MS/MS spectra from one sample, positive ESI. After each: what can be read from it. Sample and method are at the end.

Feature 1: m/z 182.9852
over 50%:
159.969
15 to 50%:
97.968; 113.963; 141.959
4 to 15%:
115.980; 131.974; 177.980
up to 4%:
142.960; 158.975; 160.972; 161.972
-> Reads as inorganic or metal-containing ion. RT 13.9 min.

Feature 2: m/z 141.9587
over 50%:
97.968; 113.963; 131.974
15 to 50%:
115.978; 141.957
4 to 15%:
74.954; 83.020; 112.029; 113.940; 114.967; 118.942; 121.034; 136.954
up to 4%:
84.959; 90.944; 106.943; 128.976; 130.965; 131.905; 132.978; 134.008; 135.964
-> Reads as inorganic or metal-containing ion. RT 13.9 min.

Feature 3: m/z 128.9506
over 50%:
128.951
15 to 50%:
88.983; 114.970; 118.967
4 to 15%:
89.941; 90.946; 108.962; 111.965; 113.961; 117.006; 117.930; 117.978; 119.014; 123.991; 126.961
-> Ion formula probably C2H3Cl2O2+. Some main peaks are unassigned, so the spectrum may be mixed. RT 13.9 min.

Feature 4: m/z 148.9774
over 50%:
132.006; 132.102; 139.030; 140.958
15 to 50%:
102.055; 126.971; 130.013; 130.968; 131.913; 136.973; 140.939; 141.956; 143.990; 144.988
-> No confident match or formula. RT 13.9 min.

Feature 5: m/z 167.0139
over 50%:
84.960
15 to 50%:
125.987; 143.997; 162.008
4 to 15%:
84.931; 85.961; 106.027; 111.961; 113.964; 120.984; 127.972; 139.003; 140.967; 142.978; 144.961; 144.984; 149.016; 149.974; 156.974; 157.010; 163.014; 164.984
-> Probably not a sample metabolite as such: manganese adduct ion, MnC6H10NO+. RT 13.9 min.

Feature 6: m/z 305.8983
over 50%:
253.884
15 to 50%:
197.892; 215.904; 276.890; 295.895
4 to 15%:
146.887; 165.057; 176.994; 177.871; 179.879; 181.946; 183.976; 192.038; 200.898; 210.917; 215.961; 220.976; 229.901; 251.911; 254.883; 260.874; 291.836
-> Reads as inorganic or metal-containing ion. RT 13.9 min.

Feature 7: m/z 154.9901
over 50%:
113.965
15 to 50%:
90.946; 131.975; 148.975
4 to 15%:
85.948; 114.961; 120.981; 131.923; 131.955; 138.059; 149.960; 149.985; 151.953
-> Reads as inorganic or metal-containing ion. RT 14.0 min.

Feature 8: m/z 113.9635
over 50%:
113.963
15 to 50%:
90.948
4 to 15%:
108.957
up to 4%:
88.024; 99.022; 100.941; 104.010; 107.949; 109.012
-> Probably not a sample metabolite as such: iron adduct ion, FeC2H4NO+. RT 14.1 min.

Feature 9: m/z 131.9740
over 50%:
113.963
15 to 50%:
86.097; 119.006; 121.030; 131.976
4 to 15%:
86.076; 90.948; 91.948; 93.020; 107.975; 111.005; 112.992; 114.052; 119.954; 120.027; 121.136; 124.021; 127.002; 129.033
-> Probably not a sample metabolite as such: iron adduct ion, FeC2H6NO2+. A better scan would help confirm this. RT 14.1 min.

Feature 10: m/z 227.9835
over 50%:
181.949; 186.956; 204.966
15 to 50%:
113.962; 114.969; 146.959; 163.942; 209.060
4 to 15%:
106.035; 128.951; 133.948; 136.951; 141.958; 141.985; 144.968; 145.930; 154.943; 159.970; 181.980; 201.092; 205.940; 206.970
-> Reads as inorganic or metal-containing ion. RT 14.2 min.

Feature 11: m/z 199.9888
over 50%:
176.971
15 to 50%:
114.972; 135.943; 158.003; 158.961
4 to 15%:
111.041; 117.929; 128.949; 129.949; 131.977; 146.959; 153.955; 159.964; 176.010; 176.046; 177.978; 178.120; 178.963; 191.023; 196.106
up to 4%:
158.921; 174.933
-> Reads as inorganic or metal-containing ion. RT 14.2 min.

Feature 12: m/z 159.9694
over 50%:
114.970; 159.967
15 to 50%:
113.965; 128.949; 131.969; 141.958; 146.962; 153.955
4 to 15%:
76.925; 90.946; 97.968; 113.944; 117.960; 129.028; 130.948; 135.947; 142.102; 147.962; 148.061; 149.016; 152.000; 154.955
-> Reads as inorganic or metal-containing ion. RT 14.2 min.

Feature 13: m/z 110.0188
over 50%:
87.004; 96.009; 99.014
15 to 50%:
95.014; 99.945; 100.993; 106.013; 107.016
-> Probably not a sample metabolite as such: magnesium adduct ion, MgC2H7O2Na+. A better scan would help confirm this. RT 14.4 min.

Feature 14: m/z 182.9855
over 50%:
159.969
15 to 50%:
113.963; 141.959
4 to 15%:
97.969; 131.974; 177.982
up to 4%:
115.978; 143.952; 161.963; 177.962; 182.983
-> Reads as inorganic or metal-containing ion. RT 14.4 min.

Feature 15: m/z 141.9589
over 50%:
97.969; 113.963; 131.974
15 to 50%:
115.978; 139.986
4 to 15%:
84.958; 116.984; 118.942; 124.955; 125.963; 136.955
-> Reads as inorganic or metal-containing ion. RT 14.4 min.

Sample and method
Organism or sample type: Mus musculus
Acquired on: Bruker impact HD (Q-TOF)
Sample metadata: time: embryonic day 17.5; material: fetal liver
Dataset: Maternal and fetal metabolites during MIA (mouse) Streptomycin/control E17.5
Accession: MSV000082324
